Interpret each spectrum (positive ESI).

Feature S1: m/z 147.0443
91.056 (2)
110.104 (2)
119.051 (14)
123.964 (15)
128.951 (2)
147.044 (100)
The ion is C9H7O2+. RT 124 s.

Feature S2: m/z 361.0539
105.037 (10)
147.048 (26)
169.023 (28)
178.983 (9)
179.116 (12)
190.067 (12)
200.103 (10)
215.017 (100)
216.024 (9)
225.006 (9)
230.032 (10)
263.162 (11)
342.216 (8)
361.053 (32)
Likely formula C15H14O9 ([M+Na]+, ion C15H14NaO9+). This scan alone may not settle the call. (p = 0.85). RT 129 s.
Ranked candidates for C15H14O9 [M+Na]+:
2-O-acetyl-trans-coutaric acid, CC(=O)OC(C(=O)O)C(OC(=O)C=Cc1ccc(O)cc1)C(=O)O 0.08
O=C(O)CC(C(=O)O)C(OC(=O)C=Cc1ccc(O)cc1)C(=O)O 0.05
O=C(O)CC(CC(=O)O)(OC(=O)C=Cc1ccc(O)cc1)C(=O)O (in silico) 0.03
not listed 0.84

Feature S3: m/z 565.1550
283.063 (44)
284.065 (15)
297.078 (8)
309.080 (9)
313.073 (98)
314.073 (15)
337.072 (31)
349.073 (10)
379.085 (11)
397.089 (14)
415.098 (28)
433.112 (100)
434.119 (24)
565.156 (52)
[M+H]+ of C26H28O14; a weak lead is O=c1cc(-c2ccc(O)cc2)oc2c(C3OC(CO)C(O)C(O)C3OC3OC(CO)C(O)C3O)c(O)cc(O)c12 or something close to it. Class: Flavonoids. (p = 0.52). RT 132 s.
Peaks:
283.063 C9H15O10+
309.080 C11H17O10+
313.073 C10H17O11+
337.072 C19H13O6+
349.073 C13H17O11+
379.085 C14H19O12+
397.089 C21H17O8+
415.098 C21H19O9+
433.112 C21H21O10+
565.156 C26H29O14+ (precursor)
Ranked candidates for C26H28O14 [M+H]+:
Isovitexin 2''-O-arabinoside, O=c1cc(-c2ccc(O)cc2)oc2cc(O)c(C3OC(CO)C(O)C(O)C3OC3OCC(O)C(O)C3O)c(O)c12 0.10
O=c1cc(-c2ccc(O)cc2)oc2c(C3OC(CO)C(O)C(O)C3OC3OCC(O)C(O)C3O)c(O)cc(O)c12 0.06
O=c1cc(-c2ccc(O)cc2)oc2c(C3OC(CO)C(O)C(O)C3OC3OC(CO)C(O)C3O)c(O)cc(O)c12 0.04
not listed 0.80

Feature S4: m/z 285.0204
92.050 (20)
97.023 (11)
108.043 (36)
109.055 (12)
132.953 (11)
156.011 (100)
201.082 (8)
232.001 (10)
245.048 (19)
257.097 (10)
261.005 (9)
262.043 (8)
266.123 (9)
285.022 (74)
[M+H]+ of C10H9ClN4O2S; best candidate, uncertain: Sulfachloropyridazine, Nc1ccc(S(=O)(=O)Nc2ccc(Cl)nn2)cc1. Class: Benzene and substituted derivatives. (p = 0.58). RT 132 s.
Peaks:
92.050 C6H6N+
156.011 C6H6NO2S+
285.022 C10H10ClN4O2S+ (precursor)
Ranked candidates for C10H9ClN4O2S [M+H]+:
Sulfachloropyridazine, Nc1ccc(S(=O)(=O)Nc2ccc(Cl)nn2)cc1 0.58
Sulfaclozine, Nc1ccc(S(=O)(=O)Nc2cncc(Cl)n2)cc1 0.26
not listed 0.16

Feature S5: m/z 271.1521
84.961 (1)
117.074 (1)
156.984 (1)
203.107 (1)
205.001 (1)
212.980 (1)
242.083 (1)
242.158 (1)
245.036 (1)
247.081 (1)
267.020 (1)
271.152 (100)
Tentative composition C12H24NaO5+. Another ion of the same compound would help confirm this. RT 140 s.

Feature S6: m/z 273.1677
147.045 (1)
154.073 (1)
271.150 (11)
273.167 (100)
Tentative composition C12H26NaO5+. Another ion of the same compound would help confirm this. RT 141 s.

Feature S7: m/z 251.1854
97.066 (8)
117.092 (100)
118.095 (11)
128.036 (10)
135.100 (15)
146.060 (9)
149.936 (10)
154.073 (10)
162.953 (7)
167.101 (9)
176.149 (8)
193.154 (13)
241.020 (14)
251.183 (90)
Tentative composition C12H27O5+. This scan alone may not settle the call. RT 143 s.

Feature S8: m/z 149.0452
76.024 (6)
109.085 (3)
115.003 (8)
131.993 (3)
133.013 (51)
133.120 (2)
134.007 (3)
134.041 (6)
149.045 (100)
Tentative composition C5H9O5+. This scan alone may not settle the call. (p = 0.81). RT 145 s.
Peaks:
115.003 C4H3O4+
133.013 C4H5O5+
149.045 C5H9O5+ (precursor)

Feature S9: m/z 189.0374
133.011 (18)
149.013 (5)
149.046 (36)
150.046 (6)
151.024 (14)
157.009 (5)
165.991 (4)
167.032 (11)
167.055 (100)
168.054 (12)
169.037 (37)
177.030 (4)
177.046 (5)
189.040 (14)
Likely siloxane background ion. (p = 0.95). RT 145 s.

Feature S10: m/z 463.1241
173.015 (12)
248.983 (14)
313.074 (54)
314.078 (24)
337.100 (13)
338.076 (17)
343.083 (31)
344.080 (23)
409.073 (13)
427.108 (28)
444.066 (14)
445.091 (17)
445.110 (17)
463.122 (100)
The ion is C22H23O11+. This scan alone may not settle the call. RT 149 s.

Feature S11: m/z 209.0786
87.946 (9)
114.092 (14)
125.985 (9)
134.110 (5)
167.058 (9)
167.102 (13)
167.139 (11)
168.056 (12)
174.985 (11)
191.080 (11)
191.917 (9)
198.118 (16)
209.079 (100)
The ion is C9H14NaO4+. Another ion of the same compound would help confirm this. RT 150 s.

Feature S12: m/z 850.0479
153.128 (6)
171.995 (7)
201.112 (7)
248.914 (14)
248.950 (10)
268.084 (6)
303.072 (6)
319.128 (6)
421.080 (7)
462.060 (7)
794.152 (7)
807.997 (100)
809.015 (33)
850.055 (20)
Mass differences fit C3H6 to 807.997. RT 152 s.

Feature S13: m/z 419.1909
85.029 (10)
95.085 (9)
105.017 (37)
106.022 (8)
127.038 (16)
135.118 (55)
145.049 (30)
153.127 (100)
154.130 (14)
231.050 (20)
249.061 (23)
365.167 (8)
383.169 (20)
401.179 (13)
Likely formula C19H30O10 ([M+H]+, ion C19H31O10+). (p = 0.82). RT 152 s.
Peaks:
85.029 C4H5O2+
95.085 C7H11+
105.017 C3H5O4+
127.038 C6H7O3+
135.118 C10H15+
145.049 C6H9O4+
153.127 C10H17O+
231.050 C9H11O7+
249.061 C9H13O8+
383.169 C19H27O8+
401.179 C19H29O9+
Ranked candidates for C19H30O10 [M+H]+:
CC(C)C1=CC(OC2OC(COC(=O)CC(=O)O)C(O)C(O)C2O)C(C)(O)CC1 0.27
CC(C)C1=C(OC2OC(COC(=O)CC(=O)O)C(O)C(O)C2O)CC(C)(O)CC1 0.05
not listed 0.68

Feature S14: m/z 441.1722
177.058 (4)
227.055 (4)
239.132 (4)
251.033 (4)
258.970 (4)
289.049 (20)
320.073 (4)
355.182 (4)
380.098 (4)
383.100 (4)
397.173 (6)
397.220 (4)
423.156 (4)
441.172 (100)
Tentative composition C19H30NaO10+. This scan alone may not settle the call. RT 155 s.

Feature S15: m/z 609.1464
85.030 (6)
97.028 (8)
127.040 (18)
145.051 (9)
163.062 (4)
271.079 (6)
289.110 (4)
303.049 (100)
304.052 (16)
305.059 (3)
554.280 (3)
[M+H]+ of C27H28O16; a weak lead is CC(O)(CC(=O)O)CC(=O)OCC1OC(Oc2c(-c3ccc(O)c(O)c3)oc3cc(O)cc(O)c3c2=O)C(O)C(O)C1O or something close to it. (p = 0.52). RT 156 s.
Peaks:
97.028 C5H5O2+
127.040 C6H7O3+
271.079 C12H15O7+
303.049 C15H11O7+
Ranked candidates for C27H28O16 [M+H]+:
CC(O)(CC(=O)O)CC(=O)OCC1OC(Oc2c(-c3ccc(O)c(O)c3)oc3cc(O)cc(O)c3c2=O)C(O)C(O)C1O 0.35
not listed 0.65

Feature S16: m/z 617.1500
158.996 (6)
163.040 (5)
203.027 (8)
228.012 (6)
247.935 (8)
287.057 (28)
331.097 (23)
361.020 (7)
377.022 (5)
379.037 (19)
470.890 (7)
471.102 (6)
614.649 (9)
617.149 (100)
The ion is C27H30NaO15+. This scan alone may not settle the call. RT 156 s.

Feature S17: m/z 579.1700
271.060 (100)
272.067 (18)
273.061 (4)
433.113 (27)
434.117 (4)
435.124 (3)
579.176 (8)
[M+H]+ of C27H30O14; a weak lead is Isorhoifolin, CC1OC(OCC2OC(Oc3cc(O)c4c(=O)cc(-c5ccc(O)cc5)oc4c3)C(O)C(O)C2O)C(O)C(O)C1O or something close to it. (p = 0.68). RT 157 s.
Peaks:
271.060 C15H11O5+
433.113 C21H21O10+
Ranked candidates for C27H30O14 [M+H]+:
Isorhoifolin, CC1OC(OCC2OC(Oc3cc(O)c4c(=O)cc(-c5ccc(O)cc5)oc4c3)C(O)C(O)C2O)C(O)C(O)C1O 0.68
not listed 0.32

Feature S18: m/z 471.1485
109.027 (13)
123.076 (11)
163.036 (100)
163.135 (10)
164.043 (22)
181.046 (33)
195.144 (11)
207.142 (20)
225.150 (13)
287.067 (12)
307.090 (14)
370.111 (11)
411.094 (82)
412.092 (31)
Tentative composition C21H27O12+. This scan alone may not settle the call. Much of the strong signal is not assigned to this ion. RT 159 s.

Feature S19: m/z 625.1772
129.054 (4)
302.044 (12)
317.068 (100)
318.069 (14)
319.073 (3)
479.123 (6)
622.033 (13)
The ion is C28H33O16+. This scan alone may not settle the call. RT 160 s.

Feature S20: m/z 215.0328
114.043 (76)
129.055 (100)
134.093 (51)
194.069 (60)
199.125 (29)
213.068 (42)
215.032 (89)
Tentative composition C10H8NaO4+. Another ion of the same compound would help confirm this. RT 163 s.

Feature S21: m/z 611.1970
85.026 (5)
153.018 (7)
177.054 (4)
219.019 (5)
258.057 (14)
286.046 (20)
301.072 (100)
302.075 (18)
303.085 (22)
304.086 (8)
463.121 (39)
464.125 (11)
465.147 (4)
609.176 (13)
The ion is C28H35O15+. RT 164 s.

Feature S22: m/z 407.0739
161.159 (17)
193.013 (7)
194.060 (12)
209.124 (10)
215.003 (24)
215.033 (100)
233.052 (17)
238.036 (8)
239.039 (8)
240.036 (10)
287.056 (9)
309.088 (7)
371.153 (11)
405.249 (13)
Tentative composition C17H20KO9+. This scan alone may not settle the call. RT 167 s.

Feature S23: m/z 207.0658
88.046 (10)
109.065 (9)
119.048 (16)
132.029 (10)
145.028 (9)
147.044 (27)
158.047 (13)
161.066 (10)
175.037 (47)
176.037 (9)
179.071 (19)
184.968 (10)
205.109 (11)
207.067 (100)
Likely formula C11H10O4 ([M+H]+, ion C11H11O4+). RT 168 s.

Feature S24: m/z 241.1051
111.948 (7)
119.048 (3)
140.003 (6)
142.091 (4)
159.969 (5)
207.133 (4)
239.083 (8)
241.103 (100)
The ion is C10H18NaO5+. Another ion of the same compound would help confirm this. RT 172 s.

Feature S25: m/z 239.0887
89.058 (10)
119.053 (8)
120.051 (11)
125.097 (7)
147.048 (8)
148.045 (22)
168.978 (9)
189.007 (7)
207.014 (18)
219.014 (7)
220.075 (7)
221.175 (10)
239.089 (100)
The ion is C10H16NaO5+. Another ion of the same compound would help confirm this. RT 175 s.

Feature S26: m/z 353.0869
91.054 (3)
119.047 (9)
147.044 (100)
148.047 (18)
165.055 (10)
Tentative composition C16H17O9+. (p = 0.64). RT 175 s.
Peaks:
147.044 C9H7O2+
165.055 C9H9O3+

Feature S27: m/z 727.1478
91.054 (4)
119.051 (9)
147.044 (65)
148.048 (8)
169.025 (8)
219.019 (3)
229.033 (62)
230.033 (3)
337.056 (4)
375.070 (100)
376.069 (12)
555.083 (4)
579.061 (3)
Tentative composition C32H32NaO18+. (p = 0.84). RT 175 s.
Peaks:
147.044 C9H7O2+
169.025 C9H6NaO2+
337.056 C15H13O9+

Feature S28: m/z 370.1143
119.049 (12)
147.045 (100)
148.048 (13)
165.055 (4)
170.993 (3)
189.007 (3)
Likely formula C16H16O9 ([M+NH4]+, ion C16H20NO9+). (p = 0.75). RT 176 s.
Peaks:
119.049 C8H7O+
147.045 C9H7O2+
Ranked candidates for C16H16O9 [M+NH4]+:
COC(=O)CC(C(=O)O)C(OC(=O)C=Cc1ccc(O)cc1)C(=O)O 0.13
COC(=O)C(CC(=O)O)C(OC(=O)C=Cc1ccc(O)cc1)C(=O)O (in silico) 0.05
not listed 0.82

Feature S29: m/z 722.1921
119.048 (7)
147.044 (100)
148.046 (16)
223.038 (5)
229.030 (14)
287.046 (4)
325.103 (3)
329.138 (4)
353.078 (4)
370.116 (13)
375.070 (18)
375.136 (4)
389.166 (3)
Likely formula C16H16O9 ([2M+NH4]+, ion C32H36NO18+). Another ion of the same compound would help confirm this. (p = 0.83). RT 177 s.
Peaks:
119.048 C8H7O+
147.044 C9H7O2+
375.070 C18H15O9+
375.136 C27H19O2+

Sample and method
Species: Citrus medica
Mass spectrometer: maXis 4G
This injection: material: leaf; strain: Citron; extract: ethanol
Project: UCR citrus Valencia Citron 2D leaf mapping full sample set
